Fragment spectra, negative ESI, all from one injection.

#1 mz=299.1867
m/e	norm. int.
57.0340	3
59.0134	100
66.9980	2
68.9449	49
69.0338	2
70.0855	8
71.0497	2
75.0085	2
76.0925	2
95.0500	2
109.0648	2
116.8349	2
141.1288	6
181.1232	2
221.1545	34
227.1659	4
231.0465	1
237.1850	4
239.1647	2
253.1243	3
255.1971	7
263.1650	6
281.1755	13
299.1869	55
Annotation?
Ion C16H27O5-, likely [M-H]- of C16H28O5; structure open. Estimated probability 0.90.
Assigned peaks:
m/z 299.1869 C16H27O5- precursor
m/z 281.1755 C16H25O4-
m/z 263.1650 C16H23O3-
m/z 255.1971 C15H27O3-
m/z 221.1545 C14H21O2-
m/z 141.1288 C9H17O-
m/z 59.0134 C2H3O2-

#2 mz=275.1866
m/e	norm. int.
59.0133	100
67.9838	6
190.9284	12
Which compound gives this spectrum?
Ion C14H27O5-, likely [M-H]- of C14H28O5; structure open. Estimated probability 0.84.
Possible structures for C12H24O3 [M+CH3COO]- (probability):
0.10 3-hydroxylauric acid, CCCCCCCCCC(O)CC(=O)O
0.90 none of these
Assigned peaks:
m/z 59.0133 C2H3O2-

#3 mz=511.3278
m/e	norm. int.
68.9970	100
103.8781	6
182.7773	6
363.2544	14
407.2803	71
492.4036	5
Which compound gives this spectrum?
Ion formula probably C28H47O8-.

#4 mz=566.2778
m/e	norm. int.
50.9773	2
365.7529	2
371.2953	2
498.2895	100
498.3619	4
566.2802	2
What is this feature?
Candidate ion formulas, none certain: C29H44NO8S- (72% of fragment height). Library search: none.

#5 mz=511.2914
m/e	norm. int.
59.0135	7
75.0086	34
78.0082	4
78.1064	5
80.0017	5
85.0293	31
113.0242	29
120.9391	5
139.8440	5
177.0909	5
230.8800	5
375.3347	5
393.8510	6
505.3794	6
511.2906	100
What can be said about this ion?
Ion formula probably C27H43O9-. This spectrum alone may not be enough to confirm it. Estimated probability 0.78.
Possible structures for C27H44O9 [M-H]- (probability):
0.13 CC12CCC(O)CC1CCC1C2CCC2(C)C(C(CO)OC3OC(C(=O)O)C(O)C(O)C3O)CCC12
0.07 Pregnanetriol 3a-O-b-glucuronide, CC(O)C1(O)CCC2C3CCC4CC(OC5OC(C(=O)O)C(O)C(O)C5O)CCC4(C)C3CCC21C
0.05 CC(O)C1CCC2C3CC(OC4OC(C(=O)O)C(O)C(O)C4O)C4CC(O)CCC4(C)C3CCC12C
0.05 CC(O)C1CCC2C3CC(O)C4CC(OC5OC(C(=O)O)C(O)C(O)C5O)CCC4(C)C3CCC12C
0.70 none of these
Assigned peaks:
m/z 511.2906 C27H43O9- precursor
m/z 113.0242 C5H5O3-
m/z 85.0293 C4H5O2-
m/z 75.0086 C2H3O3-
m/z 59.0135 C2H3O2-

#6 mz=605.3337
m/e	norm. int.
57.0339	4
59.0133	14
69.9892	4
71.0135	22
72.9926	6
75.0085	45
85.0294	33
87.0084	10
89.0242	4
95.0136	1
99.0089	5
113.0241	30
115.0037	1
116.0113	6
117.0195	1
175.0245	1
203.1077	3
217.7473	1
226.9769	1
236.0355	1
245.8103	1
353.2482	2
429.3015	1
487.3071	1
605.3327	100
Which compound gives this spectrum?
Ion C33H49O10-, likely [M-H]- of C33H50O10; structure open. Estimated probability 0.83.
Assigned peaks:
m/z 605.3327 C33H49O10- precursor
m/z 353.2482 C24H33O2-
m/z 203.1077 C13H15O2-
m/z 113.0241 C5H5O3-
m/z 99.0089 C4H3O3-
m/z 89.0242 C3H5O3-
m/z 87.0084 C3H3O3-
m/z 85.0294 C4H5O2-
m/z 75.0085 C2H3O3-
m/z 72.9926 C2HO3-
m/z 71.0135 C3H3O2-
m/z 59.0133 C2H3O2-
m/z 57.0339 C3H5O-

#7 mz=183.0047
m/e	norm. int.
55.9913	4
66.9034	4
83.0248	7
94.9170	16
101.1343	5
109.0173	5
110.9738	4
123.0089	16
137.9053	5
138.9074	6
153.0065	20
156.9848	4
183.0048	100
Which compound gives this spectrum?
Ion formula C6H3N2O5-; adduct and structure open.

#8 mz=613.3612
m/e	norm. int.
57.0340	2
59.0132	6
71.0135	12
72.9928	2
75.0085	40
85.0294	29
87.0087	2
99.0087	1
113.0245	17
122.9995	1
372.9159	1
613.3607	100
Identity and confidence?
Ion C32H53O11-, likely [M-H]- of C32H54O11; structure open. Estimated probability 0.88.
Assigned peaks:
m/z 613.3607 C32H53O11- precursor
m/z 113.0245 C5H5O3-
m/z 87.0087 C3H3O3-
m/z 85.0294 C4H5O2-
m/z 75.0085 C2H3O3-
m/z 72.9928 C2HO3-
m/z 71.0135 C3H3O2-
m/z 59.0132 C2H3O2-
m/z 57.0340 C3H5O-

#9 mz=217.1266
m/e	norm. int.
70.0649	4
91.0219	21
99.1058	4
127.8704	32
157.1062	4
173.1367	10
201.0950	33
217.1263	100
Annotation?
Ion formula probably C11H21O2S-. Estimated probability 0.51.
Assigned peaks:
m/z 217.1263 C11H21O2S- precursor
m/z 201.0950 C10H17O2S-
m/z 173.1367 C10H21S-
m/z 157.1062 C9H17S-
m/z 91.0219 C3H7OS-

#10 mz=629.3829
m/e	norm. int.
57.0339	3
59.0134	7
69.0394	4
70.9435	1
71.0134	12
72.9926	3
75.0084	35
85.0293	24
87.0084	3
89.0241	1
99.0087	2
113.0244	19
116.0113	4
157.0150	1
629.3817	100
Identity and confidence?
Candidate ion formulas, none certain: C33H58O9P- (85% of fragment height); C40H53O6- (85% of fragment height). If right, neutral C33H59O9P, [M-H]-. Assuming C33H58O9P-: peaks explained: 113.0244 C5H5O3-, 99.0087 C4H3O3-, 87.0084 C3H3O3-, 85.0293 C4H5O2-, 75.0084 C2H3O3-, 72.9926 C2HO3-, 71.0134 C3H3O2-, 59.0134 C2H3O2-, 57.0339 C3H5O-. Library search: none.

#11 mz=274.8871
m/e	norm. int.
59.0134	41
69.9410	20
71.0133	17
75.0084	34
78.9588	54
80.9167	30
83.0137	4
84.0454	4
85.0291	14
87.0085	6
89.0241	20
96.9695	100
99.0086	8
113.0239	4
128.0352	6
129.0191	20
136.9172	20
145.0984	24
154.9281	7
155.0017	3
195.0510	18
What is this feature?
Small ions: 59.0134 C2H3O2-. No confident formula. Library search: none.

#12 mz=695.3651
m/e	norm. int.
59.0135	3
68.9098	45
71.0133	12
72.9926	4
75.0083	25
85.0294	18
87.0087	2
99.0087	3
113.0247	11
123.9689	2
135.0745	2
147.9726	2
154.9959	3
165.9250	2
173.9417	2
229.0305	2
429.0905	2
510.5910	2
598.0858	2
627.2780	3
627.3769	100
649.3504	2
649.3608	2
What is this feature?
Ion formula probably C36H55O13-.

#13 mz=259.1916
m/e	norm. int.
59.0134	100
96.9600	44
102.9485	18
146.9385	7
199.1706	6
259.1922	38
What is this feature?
Ion C14H27O4-, likely [M-H]- of C14H28O4; structure open. Estimated probability 0.87.
Assigned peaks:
m/z 259.1922 C14H27O4- precursor
m/z 199.1706 C12H23O2-
m/z 59.0134 C2H3O2-

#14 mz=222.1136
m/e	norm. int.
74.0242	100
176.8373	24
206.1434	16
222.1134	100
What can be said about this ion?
Ion C12H16NO3-, likely [M-H]- of C12H17NO3; structure open. Likely class: Carboxylic acids and derivatives. Estimated probability 0.89.
Assigned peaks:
m/z 222.1134 C12H16NO3- precursor
m/z 74.0242 C2H4NO2-

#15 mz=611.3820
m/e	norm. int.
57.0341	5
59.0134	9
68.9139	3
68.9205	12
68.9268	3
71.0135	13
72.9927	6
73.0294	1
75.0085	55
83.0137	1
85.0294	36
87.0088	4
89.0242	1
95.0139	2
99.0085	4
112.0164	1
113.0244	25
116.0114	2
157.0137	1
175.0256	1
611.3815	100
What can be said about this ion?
Ion formula probably C33H55O10-. Estimated probability 0.60.
Possible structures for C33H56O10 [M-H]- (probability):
0.14 cholestane-3,7,12,25-tetrol-3-glucuronide, CC(CCCC(C)(C)O)C1CCC2C3C(O)CC4CC(OC5OC(C(=O)O)C(O)C(O)C5O)CCC4(C)C3CC(O)C12C
0.06 CC(C)C(CCC(C)C1CC(O)C2C3CC(O)C4CC(O)CCC4(C)C3CCC12C)OC1OC(C(=O)O)C(O)C(O)C1O (in silico)
0.80 none of these
Assigned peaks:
m/z 611.3815 C33H55O10- precursor
m/z 113.0244 C5H5O3-
m/z 99.0085 C4H3O3-
m/z 87.0088 C3H3O3-
m/z 85.0294 C4H5O2-
m/z 75.0085 C2H3O3-
m/z 72.9927 C2HO3-
m/z 71.0135 C3H3O2-
m/z 59.0134 C2H3O2-
m/z 57.0341 C3H5O-

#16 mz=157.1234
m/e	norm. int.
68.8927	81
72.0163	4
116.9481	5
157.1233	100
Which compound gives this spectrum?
Ion formula C9H17O2-; adduct and structure open.
